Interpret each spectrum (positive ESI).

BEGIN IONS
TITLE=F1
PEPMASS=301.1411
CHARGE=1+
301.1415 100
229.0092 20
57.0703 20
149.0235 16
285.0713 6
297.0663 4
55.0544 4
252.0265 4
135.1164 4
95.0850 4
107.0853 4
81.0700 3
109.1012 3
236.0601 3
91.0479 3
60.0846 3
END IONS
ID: Ion formula probably C16H22NaO4+. Likely class: Benzene and substituted derivatives. Estimated probability 0.77. Retention time: 5.9 min.
Peak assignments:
  301.1415 = C16H22NaO4+ precursor
  149.0235 = C8H5O3+ (C8H17NaO lost)
  135.1164 = C10H15+ (C6H7NaO4 lost)
  109.1012 = C8H13+ (C8H9NaO4 lost)
  107.0853 = C8H11+ (C8H11NaO4 lost)
  95.0850 = C7H11+
  81.0700 = C6H9+
  57.0703 = C4H9+
  55.0544 = C4H7+

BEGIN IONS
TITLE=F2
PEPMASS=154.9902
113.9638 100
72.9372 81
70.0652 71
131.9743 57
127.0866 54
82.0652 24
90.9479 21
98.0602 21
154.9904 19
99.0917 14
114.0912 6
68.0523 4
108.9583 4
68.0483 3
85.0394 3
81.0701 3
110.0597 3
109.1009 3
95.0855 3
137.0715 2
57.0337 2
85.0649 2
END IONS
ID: Likely iron adduct ion: FeC4H7N2O+. Estimated probability 0.95. Retention time: 5.9 min.

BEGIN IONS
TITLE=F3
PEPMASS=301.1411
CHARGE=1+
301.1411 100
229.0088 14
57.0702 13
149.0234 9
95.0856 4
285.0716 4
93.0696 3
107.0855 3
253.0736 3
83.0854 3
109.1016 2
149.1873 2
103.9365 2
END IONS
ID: Ion formula probably C16H22NaO4+. Estimated probability 0.77. Retention time: 6.0 min.
Peak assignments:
  301.1411 = C16H22NaO4+ precursor
  149.0234 = C8H5O3+ (C8H17NaO lost)
  109.1016 = C8H13+ (C8H9NaO4 lost)
  107.0855 = C8H11+ (C8H11NaO4 lost)
  95.0856 = C7H11+
  93.0696 = C7H9+
  83.0854 = C6H11+
  57.0702 = C4H9+

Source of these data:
Source given for the study: community of bacterial strains
Mass spectrometer: Q Exactive Plus
Study design: Bacterial strains were isolated from the Neptune's Cup sponge Cliona patera, grown in marine broth and extracted with ethyl acetate. Extracts of quorum sensing inhibitory strains were profiled by LC-MS/MS molecular networking to compare their chemistry.
This injection: extract: ethyl acetate; setting: sponge inner cup; medium: marine broth; method: Q Exactive Plus, C18, positive mode; material: bacterial culture ethyl acetate extract
Data set: 18 Bacterial Strains Cliona Patera 03092020
